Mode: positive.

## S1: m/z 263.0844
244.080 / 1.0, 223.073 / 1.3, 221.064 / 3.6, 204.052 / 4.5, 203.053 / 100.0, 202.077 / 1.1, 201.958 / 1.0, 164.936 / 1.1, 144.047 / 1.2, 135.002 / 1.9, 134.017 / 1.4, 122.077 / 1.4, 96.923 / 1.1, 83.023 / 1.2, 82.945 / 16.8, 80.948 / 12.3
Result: Ranked ion formulas (unconfirmed): C13H15N2O2S+ (46% of fragment height). tR 0.3 min.

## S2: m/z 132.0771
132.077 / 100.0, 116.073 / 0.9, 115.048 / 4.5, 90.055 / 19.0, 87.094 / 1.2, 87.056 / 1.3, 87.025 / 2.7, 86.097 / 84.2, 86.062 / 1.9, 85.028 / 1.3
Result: Composition C4H10N3O2+; not identified further. tR 0.3 min.

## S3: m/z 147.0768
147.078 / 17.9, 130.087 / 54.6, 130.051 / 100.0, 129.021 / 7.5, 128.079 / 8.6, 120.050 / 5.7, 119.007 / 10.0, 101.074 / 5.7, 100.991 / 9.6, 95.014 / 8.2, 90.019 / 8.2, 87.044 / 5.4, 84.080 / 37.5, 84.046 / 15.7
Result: Tentatively Glutamine, NC(=O)CCC(N)C(=O)O or a related isomer (C5H10N2O3, [M+H]+). tR 0.4 min.
Ranked candidates for C5H10N2O3 [M+H]+: Glutamine, NC(=O)CCC(N)C(=O)O 0.47 | other 0.53
Peak formulas, by exact mass: 84.046 C4H6NO+ (loss of CH5NO2) | 87.044 C4H7O2+ (loss of CH4N2O) | 90.019 C2H4NO3+ (loss of C3H7N) | 130.051 C5H8NO3+ (loss of NH3) | 147.078 C5H11N2O3+ precursor

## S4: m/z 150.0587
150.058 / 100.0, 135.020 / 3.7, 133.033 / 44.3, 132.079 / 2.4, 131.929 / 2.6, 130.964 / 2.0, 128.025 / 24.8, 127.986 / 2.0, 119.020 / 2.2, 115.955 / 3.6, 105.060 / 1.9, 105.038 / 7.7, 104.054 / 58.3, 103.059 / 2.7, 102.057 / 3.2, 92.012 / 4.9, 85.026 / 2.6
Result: Composition C5H12NO2S+; not identified further. A better scan would help confirm this. tR 0.4 min.

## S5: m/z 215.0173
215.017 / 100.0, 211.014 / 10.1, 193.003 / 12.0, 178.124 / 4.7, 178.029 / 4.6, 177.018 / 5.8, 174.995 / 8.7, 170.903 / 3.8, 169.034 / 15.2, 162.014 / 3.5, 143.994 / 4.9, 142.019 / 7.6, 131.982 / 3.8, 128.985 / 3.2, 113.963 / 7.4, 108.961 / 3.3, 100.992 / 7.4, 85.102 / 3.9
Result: Ion formula probably C6H8NaO7+. Another ion of the same compound would help confirm this. tR 0.4 min.

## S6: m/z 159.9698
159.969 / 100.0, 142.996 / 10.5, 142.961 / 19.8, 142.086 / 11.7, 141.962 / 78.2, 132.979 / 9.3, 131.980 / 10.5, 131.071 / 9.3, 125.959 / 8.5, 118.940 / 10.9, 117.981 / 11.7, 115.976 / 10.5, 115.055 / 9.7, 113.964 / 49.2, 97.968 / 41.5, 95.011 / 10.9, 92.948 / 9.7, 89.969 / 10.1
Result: Likely inorganic or metal-containing ion. tR 0.5 min.

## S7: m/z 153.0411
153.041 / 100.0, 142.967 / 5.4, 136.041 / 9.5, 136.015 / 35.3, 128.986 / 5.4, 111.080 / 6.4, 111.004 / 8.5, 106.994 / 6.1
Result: [M+H]+ of C5H4N4O2; best candidate, uncertain: Oxypurinol, O=c1nc2[nH][nH]cc-2c(=O)[nH]1. tR 0.5 min.

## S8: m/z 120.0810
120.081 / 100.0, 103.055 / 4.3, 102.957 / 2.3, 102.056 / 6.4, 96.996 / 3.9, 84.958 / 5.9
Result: Ion formula probably C8H10N+. tR 0.6 min.

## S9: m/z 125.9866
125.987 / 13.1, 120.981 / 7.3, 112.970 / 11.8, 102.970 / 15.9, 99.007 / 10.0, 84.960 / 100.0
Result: Likely calcium adduct ion: CaC3H4NO2+. A better scan would help confirm this. tR 0.6 min.

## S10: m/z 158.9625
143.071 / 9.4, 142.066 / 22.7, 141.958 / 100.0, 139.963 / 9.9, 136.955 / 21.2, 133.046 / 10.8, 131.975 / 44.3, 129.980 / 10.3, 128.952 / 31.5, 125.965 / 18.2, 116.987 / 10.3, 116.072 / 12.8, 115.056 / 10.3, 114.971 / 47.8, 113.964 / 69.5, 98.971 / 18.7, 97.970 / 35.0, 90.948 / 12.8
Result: Likely inorganic or metal-containing ion. A better scan would help confirm this. tR 0.8 min.

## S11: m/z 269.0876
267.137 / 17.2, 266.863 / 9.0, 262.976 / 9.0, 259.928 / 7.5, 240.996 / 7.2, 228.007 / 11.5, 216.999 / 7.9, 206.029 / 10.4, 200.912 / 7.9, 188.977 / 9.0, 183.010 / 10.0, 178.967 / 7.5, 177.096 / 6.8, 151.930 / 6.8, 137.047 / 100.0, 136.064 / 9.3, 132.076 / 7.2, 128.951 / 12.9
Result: Likely Inosine, O=c1nc[nH]c2c1ncn2C1OC(CO)C(O)C1O (C10H12N4O5, [M+H]+). A better scan would help confirm this. tR 0.9 min.
Ranked candidates for C10H12N4O5 [M+H]+: Inosine, O=c1nc[nH]c2c1ncn2C1OC(CO)C(O)C1O 0.84 | other 0.16
Peak formulas, by exact mass: 132.076 C4H10N3O2+ | 137.047 C5H5N4O+

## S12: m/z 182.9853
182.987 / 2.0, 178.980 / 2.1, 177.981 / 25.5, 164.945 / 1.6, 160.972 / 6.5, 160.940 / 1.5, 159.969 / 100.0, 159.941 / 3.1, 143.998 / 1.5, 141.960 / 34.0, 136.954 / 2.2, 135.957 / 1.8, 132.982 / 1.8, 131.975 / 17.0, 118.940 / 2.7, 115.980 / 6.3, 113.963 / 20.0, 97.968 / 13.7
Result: Likely inorganic or metal-containing ion. tR 1.1 min.

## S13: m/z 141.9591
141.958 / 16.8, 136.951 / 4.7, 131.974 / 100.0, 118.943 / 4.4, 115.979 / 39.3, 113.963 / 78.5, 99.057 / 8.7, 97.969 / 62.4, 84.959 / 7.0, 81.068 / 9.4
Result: Likely inorganic or metal-containing ion. tR 1.2 min.

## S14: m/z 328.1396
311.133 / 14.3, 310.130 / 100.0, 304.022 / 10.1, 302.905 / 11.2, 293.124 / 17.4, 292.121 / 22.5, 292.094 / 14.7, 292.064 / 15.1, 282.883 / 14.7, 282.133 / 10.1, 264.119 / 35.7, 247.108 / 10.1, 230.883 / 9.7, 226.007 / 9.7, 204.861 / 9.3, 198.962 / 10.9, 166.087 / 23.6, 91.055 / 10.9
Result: Ion formula probably C15H22NO7+. tR 1.3 min.

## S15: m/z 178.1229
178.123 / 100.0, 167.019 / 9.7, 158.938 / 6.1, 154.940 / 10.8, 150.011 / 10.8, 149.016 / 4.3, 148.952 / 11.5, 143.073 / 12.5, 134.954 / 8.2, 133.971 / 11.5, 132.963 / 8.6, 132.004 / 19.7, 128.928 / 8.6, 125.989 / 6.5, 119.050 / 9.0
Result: Ion formula probably C11H16NO+. The call may need more than this one scan. tR 1.3 min.

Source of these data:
Organism or sample type: Mus musculus
Instrument: Bruker impact HD (Q-TOF)
Time: embryonic day 17.5
Material: serum
Title: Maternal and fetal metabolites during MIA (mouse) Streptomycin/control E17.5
